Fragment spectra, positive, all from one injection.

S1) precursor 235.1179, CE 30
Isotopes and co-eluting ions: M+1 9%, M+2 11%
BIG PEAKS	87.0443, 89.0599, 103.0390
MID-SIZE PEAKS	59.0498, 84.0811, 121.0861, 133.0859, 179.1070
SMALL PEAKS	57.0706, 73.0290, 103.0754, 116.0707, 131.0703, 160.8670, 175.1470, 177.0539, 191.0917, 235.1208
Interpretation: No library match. No confident formula. Neutral losses: C6H10O4 to 89.0599. Fragments with one fitting formula: 133.0859 C6H13O3+, 131.0703 C6H11O3+, 121.0861 C5H13O3+, 103.0754 C5H11O2+, 103.0390 C4H7O3+, 89.0599 C4H9O2+, 87.0443 C4H7O2+, 84.0811 C5H10N+, 73.0290 C3H5O2+, 59.0498 C3H7O+. Commonly read as 133.0859 (polyethylene glycol unit), 89.0599 (polyethylene glycol unit), though other structures fit. Elutes at 251 s.

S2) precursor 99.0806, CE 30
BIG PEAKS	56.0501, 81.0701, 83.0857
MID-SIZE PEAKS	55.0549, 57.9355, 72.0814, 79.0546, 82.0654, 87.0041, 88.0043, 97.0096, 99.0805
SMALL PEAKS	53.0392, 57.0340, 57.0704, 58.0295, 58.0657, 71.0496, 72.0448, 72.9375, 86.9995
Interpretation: Ion C6H11O+, likely [M+H]+ of C6H10O; structure open. The spectrum may be mixed. Elutes at 245 s.

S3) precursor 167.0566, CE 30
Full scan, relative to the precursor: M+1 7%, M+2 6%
BIG PEAKS	167.0564 [C6H7N4O2+ (precursor)]
MID-SIZE PEAKS	110.0348 [C4H4N3O+ loss of C2H3NO]
SMALL PEAKS	72.0814, 93.0693, 116.9663, 119.9731, 121.0841, 121.1013, 128.0454 [C4H6N3O2+ loss of C2HN], 139.9820
Interpretation: [M+H]+ of C6H6N4O2; best candidate, uncertain: 1-Methylxanthine, Cn1c(=O)[nH]c2nc[nH]c2c1=O. This scan alone may not settle the call. (p = 0.67). Elutes at 256 s.
Candidates for C6H6N4O2 [M+H]+, with the chance of each: 0.67 1-Methylxanthine, Cn1c(=O)[nH]c2nc[nH]c2c1=O; 0.33 not listed

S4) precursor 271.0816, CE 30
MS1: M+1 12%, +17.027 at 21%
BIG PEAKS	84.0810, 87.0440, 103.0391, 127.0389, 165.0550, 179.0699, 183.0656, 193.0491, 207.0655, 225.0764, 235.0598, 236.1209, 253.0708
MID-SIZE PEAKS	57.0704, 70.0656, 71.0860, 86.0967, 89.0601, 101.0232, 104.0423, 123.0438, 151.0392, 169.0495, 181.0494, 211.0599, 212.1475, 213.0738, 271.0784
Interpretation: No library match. No confident formula. Neutral losses: H2O to 253.0708, 2 H2O to 235.0598, CH2O2 to 225.0764, CH2O2 + H2O to 207.0655. Fragments with one fitting formula: 127.0389 C6H7O3+, 123.0438 C7H7O2+, 103.0391 C4H7O3+, 101.0232 C4H5O3+, 89.0601 C4H9O2+, 87.0440 C4H7O2+, 84.0810 C5H10N+, 71.0860 C5H11+, 70.0656 C4H8N+, 57.0704 C4H9+. Commonly read as 89.0601 (polyethylene glycol unit), 84.0810 (lysine or pipecolate immonium), 70.0656 (proline immonium), though other structures fit. Elutes at 257 s.

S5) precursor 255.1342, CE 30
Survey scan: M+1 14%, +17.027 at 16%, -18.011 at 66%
BIG PEAKS	148.1120 [C10H14N+ loss of C2H5NO4], 175.1230 [C11H15N2+ loss of CH4O4]
MID-SIZE PEAKS	84.0809 [C5H10N+ loss of C7H9NO4], 89.0597 [C4H9O2+ loss of C8H10N2O2], 112.0507, 150.0911 [C9H12NO+ loss of C3H7NO3], 158.0965 [C11H12N+ loss of CH7NO4], 196.1162, 213.1234 [C10H17N2O3+ loss of C2H2O], 237.1233 [C12H17N2O3+ loss of H2O]
SMALL PEAKS	57.0707, 69.0706 [C5H9+ loss of C7H10N2O4], 70.0658 [C4H8N+ loss of C8H11NO4], 86.0964, 94.0651 [C6H8N+ loss of C6H11NO4], 98.9840, 120.0814 [C8H10N+ loss of C4H9NO4], 130.0863 [C6H12NO2+ loss of C6H7NO2], 133.0859 [C6H13O3+ loss of C6H6N2O], 163.7964, 176.1072 [C11H14NO+ loss of CH5NO3], 219.1133 [C12H15N2O2+ loss of 2 H2O], 239.1472, 248.1645, 255.1320 [C12H19N2O4+ (precursor)]
Interpretation: [M+H]+ of C12H18N2O4; best candidate, uncertain: pyrraline, NC(CCCCn1c(C=O)ccc1CO)C(=O)O. (p = 0.53). Elutes at 243 s.
Candidates for C12H18N2O4 [M+H]+, with the chance of each: 0.53 pyrraline, NC(CCCCn1c(C=O)ccc1CO)C(=O)O; 0.47 not listed

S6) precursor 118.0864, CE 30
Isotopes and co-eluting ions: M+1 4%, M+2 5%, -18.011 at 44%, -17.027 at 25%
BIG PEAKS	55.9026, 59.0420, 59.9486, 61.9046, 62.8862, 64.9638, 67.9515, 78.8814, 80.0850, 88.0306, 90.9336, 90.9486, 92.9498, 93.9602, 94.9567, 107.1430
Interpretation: Best ion formula, uncertain: C5H12NO2+. May be an in-source fragment. Much of the strong signal is not assigned to this ion. Elutes at 252 s.

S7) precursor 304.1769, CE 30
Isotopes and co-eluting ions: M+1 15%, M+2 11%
BIG PEAKS	245.1286 [C14H17N2O2+ loss of CH5N3], 304.1768 [C15H22N5O2+ (precursor)]
MID-SIZE PEAKS	86.0965 [C5H12N+], 98.0600 [C5H8NO+], 159.1121 [C7H15N2O2+ loss of C8H7N3], 217.1339 [C13H17N2O+ loss of C2H5N3O]
SMALL PEAKS	70.0656 [C4H8N+], 72.0813 [C4H10N+], 84.0811 [C5H10N+], 88.0394 [C3H6NO2+], 91.0544 [C7H7+], 111.1169 [C8H15+ loss of C7H7N5O2], 112.0862, 116.0703 [C5H10NO2+ loss of C10H12N4], 120.0807 [C8H10N+ loss of C7H12N4O2], 132.1018 [C6H14NO2+ loss of C9H8N4], 136.0756, 143.1176 [C7H15N2O+ loss of C8H7N3O], 145.0608, 175.0873 [C10H11N2O+ loss of C5H11N3O], 187.1080, 200.1076 [C13H14NO+ loss of C2H8N4O], 226.8937, 246.1310, 268.2345, 287.1503 [C15H19N4O2+ loss of NH3]
Interpretation: [M+H]+ of C15H21N5O2; probably N=C(N)NCCCC1NC(=O)C(Cc2ccccc2)NC1=O or a near isomer. (p = 0.73). Elutes at 256 s.
Candidates for C15H21N5O2 [M+H]+, with the chance of each: 0.73 N=C(N)NCCCC1NC(=O)C(Cc2ccccc2)NC1=O; 0.27 not listed

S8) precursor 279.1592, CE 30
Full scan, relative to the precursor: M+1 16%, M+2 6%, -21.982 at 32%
BIG PEAKS	149.0234 [C8H5O3+ loss of C8H18O]
MID-SIZE PEAKS	57.0705 [C4H9+], 103.0387 [C4H7O3+ loss of C12H16O]
SMALL PEAKS	59.0497 [C3H7O+], 69.0341, 70.0657, 73.9165, 84.0810, 86.0965, 87.0443 [C4H7O2+ loss of C12H16O2], 89.0595, 116.0708, 136.0762, 167.0347
Interpretation: Ion C16H23O4+, likely [M+H]+ of C16H22O4; structure open. (p = 0.78). Elutes at 256 s.
Candidates for C16H22O4 [M+H]+, with the chance of each: 0.13 Diisobutyl phthalate, CC(C)COC(=O)c1ccccc1C(=O)OCC(C)C; 0.12 Dibutyl phthalate, CCCCOC(=O)c1ccccc1C(=O)OCCCC; 0.04 Octyl hydrogen phthalate, CCCCCCCCOC(=O)c1ccccc1C(=O)O; 0.71 not listed

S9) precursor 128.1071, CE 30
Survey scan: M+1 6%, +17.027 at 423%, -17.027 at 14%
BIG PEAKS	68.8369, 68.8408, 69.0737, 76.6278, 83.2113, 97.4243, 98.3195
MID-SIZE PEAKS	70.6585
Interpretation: Best ion formula, uncertain: C7H14NO+. May be an in-source fragment. Much of the strong signal is not assigned to this ion. Elutes at 243 s.

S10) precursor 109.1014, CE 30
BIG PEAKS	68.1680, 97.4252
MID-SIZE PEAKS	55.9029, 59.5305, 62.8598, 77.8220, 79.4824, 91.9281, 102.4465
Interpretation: Best ion formula, uncertain: C8H13+. May be an in-source fragment. Much of the strong signal is not assigned to this ion. The spectrum may be mixed. Elutes at 250 s.

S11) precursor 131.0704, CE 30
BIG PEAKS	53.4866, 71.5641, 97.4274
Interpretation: Best ion formula, uncertain: C6H11O3+. This scan alone may not settle the call. Much of the strong signal is not assigned to this ion. The spectrum may be mixed. Elutes at 242 s.

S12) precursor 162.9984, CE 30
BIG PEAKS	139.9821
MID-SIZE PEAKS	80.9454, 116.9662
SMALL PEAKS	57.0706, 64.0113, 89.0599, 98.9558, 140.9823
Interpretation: Reads as inorganic or metal-containing ion. (p = 0.80) The spectrum may be mixed. Elutes at 258 s.

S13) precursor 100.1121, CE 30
BIG PEAKS	55.0549 [C4H7+ loss of C2H7N], 56.0502 [C3H6N+ loss of C3H8], 83.0858 [C6H11+ loss of NH3]
MID-SIZE PEAKS	58.0294, 59.0498, 68.0675, 72.0813 [C4H10N+ loss of C2H4], 82.0654, 88.0043, 97.0095, 100.1121 [C6H14N+ (precursor)]
SMALL PEAKS	57.0704, 68.0715, 69.0340, 72.0448, 83.0497, 89.0019, 98.0072
Interpretation: Ion C6H14N+, likely [M+H]+ of C6H13N; structure open. This scan alone may not settle the call. (p = 0.93) The spectrum may be mixed. Elutes at 257 s.
Candidates for C6H13N [M+H]+, with the chance of each: 0.19 Cyclohexylamine, NC1CCCCC1; 0.08 4-Methylpiperidine, CC1CCNCC1; 0.03 Hexamethyleneimine, C1CCCNCC1; 0.70 not listed

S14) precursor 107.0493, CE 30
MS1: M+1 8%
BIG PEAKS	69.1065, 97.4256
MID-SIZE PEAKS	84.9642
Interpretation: Best ion formula, uncertain: C7H7O+. May be an in-source fragment. Much of the strong signal is not assigned to this ion. Elutes at 251 s.

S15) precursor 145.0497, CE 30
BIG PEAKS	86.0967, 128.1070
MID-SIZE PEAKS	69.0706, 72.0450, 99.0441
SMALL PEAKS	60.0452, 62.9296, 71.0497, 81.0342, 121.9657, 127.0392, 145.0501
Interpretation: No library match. No confident formula. Fragments with one fitting formula: 99.0441 C5H7O2+, 72.0450 C3H6NO+, 71.0497 C4H7O+, 69.0706 C5H9+. The spectrum may be mixed. Elutes at 250 s.

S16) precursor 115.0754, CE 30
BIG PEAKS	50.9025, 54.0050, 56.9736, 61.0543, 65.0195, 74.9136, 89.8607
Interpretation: Ion C6H11O2+, likely [M+H]+ of C6H10O2; structure open. Much of the strong signal is not assigned to this ion. The spectrum may be mixed. Elutes at 248 s.

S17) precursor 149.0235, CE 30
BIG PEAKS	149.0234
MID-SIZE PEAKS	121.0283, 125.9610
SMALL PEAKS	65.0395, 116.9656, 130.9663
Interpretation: Best ion formula, uncertain: C8H5O3+. The spectrum may be mixed. Elutes at 242 s.

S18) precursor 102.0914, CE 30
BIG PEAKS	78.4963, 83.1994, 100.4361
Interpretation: Best ion formula, uncertain: C5H12NO+. May be an in-source fragment. Much of the strong signal is not assigned to this ion. The spectrum may be mixed. Elutes at 249 s.

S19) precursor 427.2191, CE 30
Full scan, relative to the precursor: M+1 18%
BIG PEAKS	310.1403 [C14H20N3O5+ loss of C5H11NO2], 427.2190 [C19H31N4O7+ (precursor)]
MID-SIZE PEAKS	70.0656 [C4H8N+], 208.1076 [C10H14N3O2+], 246.1239 [C13H16N3O2+ loss of C6H15NO5], 266.1127 [C12H16N3O4+ loss of C7H15NO3]
SMALL PEAKS	55.9796, 84.0446 [C4H6NO+], 136.0760 [C8H10NO+], 137.0709 [C7H9N2O+], 153.1021 [C8H13N2O+], 163.0867 [C9H11N2O+], 181.0975 [C9H13N2O2+], 190.0971 [C10H12N3O+], 204.0772 [C10H10N3O2+], 206.0922 [C10H12N3O2+], 215.7585, 220.1085 [C11H14N3O2+], 232.1088 [C12H14N3O2+ loss of C7H17NO5], 238.1187 [C11H16N3O3+ loss of C8H15NO4], 248.1033 [C12H14N3O3+ loss of C7H17NO4], 264.1346 [C13H18N3O3+ loss of C6H13NO4], 273.2410, 292.1299 [C14H18N3O4+ loss of C5H13NO3], 311.1443
Interpretation: Best ion formula, uncertain: C19H31N4O7+. This ion alone may not settle the call. (p = 0.69). Elutes at 257 s.

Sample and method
Mass spectrometer: Thermo Scientific Q Exactive Plus
